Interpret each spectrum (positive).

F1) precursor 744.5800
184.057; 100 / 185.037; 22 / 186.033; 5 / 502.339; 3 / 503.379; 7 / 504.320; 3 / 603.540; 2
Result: Tentative composition C42H81NO7P+. The selected precursor is its M+2 isotope peak. Retention time: 20.0 min.

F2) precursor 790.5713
146.982; 58 = C2H5NaO4P+ / 184.073; 2 / 585.524; 29 / 607.507; 84 / 731.499; 100 = C41H73NaO7P+ / 790.573; 5 = precursor
Result: Likely formula C44H82NO7P ([M+Na]+, ion C44H82NNaO7P+). Likely class: Glycerophospholipids. Retention time: 20.1 min.

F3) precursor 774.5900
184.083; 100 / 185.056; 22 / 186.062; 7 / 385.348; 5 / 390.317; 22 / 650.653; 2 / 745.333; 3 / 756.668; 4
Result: Tentative composition C46H80NO8+. A better scan would help confirm this. Retention time: 20.1 min.

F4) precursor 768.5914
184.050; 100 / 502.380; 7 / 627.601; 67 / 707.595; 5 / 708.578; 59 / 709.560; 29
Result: Tentative composition C44H83NO7P+. A better scan would help confirm this. Retention time: 20.3 min.

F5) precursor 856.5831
146.982; 38 = C2H5NaO4P+ / 469.269; 2 / 513.239; 5 = C27H39NaO6P+ / 651.536; 19 = C43H71O4+ / 673.517; 100 / 797.511; 12 = C45H75NaO8P+
Result: A weak lead: PC 40:6, C48H84NO8P, [M+Na]+. Retention time: 20.3 min.

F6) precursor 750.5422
361.300; 22 / 364.300; 38 = C26H38N+ / 387.347; 15 = C23H47O4+ / 390.268; 100 / 390.926; 2 / 609.565; 4 / 721.344; 5 / 732.592; 21
Result: Likely formula C43H78NO8P ([M+H-H2O]+, ion C43H77NO7P+). Likely class: Glycerophospholipids. Retention time: 20.4 min.

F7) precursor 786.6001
184.028; 100 = C8H9O3P+• / 602.647; 3 / 657.829; 2 / 725.684; 6 / 726.554; 24 = C42H79O7P+• / 727.673; 8
Result: Tentative composition C44H85NO8P+. Likely class: Glycerophospholipids. Retention time: 20.5 min.

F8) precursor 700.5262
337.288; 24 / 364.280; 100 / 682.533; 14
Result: Tentative composition C39H75NO7P+. A better scan would help confirm this. Retention time: 20.6 min.

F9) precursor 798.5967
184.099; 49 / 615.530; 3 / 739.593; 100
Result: Tentative composition C45H85NO8P+. A better scan would help confirm this. Retention time: 20.6 min.

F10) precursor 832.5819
146.982; 37 = C2H5NaO4P+ / 341.305; 7 = C21H41O3+ / 489.238; 4 = C25H39NaO6P+ / 627.535; 15 / 649.517; 100 / 773.509; 16 = C43H75NaO8P+ / 832.584; 4 = precursor
Result: A weak lead: PC 38:4, C46H84NO8P, [M+Na]+. Retention time: 20.8 min.

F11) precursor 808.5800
146.982; 53 = C2H5NaO4P+ / 184.074; 10 / 465.238; 4 / 603.535; 30 / 625.517; 100 / 749.510; 67 = C41H75NaO8P+ / 808.584; 43 = precursor
Result: Tentative composition C44H84NNaO8P+. Likely class: Glycerophospholipids. Retention time: 21.1 min.

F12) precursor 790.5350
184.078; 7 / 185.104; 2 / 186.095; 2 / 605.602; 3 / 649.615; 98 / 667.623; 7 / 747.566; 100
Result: Tentative composition C43H78NNaO8P+. A better scan would help confirm this. Retention time: 21.2 min.

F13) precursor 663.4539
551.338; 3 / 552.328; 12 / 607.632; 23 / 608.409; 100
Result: Composition C42H64O4P+; not identified further. A better scan would help confirm this. Retention time: 21.2 min.

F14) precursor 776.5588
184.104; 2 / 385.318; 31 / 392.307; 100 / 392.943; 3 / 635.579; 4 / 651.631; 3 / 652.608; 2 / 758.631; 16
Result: Tentative composition C45H79NO7P+. Likely class: Glycerophospholipids. A better scan would help confirm this. Retention time: 21.6 min.

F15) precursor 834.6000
146.982; 41 = C2H5NaO4P+ / 184.074; 6 / 491.253; 3 / 629.551; 23 / 651.532; 100 / 775.525; 46 = C43H77NaO8P+ / 834.599; 24 = precursor
Result: Tentative composition C46H86NNaO8P+. Likely class: Glycerophospholipids. Retention time: 21.6 min.

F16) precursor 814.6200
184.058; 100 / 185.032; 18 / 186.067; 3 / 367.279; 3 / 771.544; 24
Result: Tentative composition C46H87NO8P+. The selected precursor is its M+2 isotope peak. Retention time: 21.7 min.

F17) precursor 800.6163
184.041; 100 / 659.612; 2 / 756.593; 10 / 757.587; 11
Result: Tentative composition C45H87NO8P+. A better scan would help confirm this. Retention time: 21.7 min.

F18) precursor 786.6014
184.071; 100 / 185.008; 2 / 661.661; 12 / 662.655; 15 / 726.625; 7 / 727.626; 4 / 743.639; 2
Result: Composition C44H85NO8P+; not identified further. Retention time: 21.8 min.

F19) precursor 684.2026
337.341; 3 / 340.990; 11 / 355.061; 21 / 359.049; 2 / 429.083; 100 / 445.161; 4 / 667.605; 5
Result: Reads as siloxane background ion. A better scan would help confirm this. Retention time: 21.8 min.

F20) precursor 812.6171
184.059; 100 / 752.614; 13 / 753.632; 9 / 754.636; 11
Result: Tentative composition C46H87NO8P+. A better scan would help confirm this. Retention time: 21.9 min.

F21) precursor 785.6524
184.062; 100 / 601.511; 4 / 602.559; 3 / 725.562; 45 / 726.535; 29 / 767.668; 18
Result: Likely the lipid SM 40:2;O2 (C45H89N2O6P, [M+H]+). Retention time: 22.0 min.

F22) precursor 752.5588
361.318; 23 / 392.353; 100 = C25H46NO2+ / 734.654; 15
Result: Tentative composition C43H79NO7P+. Likely class: Glycerophospholipids. A better scan would help confirm this. Retention time: 22.0 min.

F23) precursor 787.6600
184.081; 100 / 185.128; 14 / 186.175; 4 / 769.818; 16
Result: Tentative composition C45H90N2O6P+. The selected precursor is its M+2 isotope peak. Retention time: 22.1 min.

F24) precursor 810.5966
146.982; 100 = C2H5NaO4P+ / 184.074; 36 / 265.253; 2 / 467.254; 6 = C23H41NaO6P+ / 605.551; 49 = C39H73O4+ / 606.555; 11 / 627.533; 74 / 628.537; 17 / 751.525; 25 = C41H77NaO8P+ / 752.531; 7 / 810.600; 10 = precursor
Result: Composition C44H86NNaO8P+; not identified further. A better scan would help confirm this. Retention time: 22.1 min.

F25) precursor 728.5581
337.313; 21 / 392.281; 100 = C23H38NO4+ / 392.918; 3 / 710.583; 14
Result: Composition C41H79NO7P+; not identified further. Likely class: Glycerophospholipids. A better scan would help confirm this. Retention time: 22.2 min.

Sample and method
Organism or sample type: Homo sapiens
Mass spectrometer: LTQ Velos ETD
Material: blood plasma
Method: LC-MS/MS lipidomics, positive mode
Clinical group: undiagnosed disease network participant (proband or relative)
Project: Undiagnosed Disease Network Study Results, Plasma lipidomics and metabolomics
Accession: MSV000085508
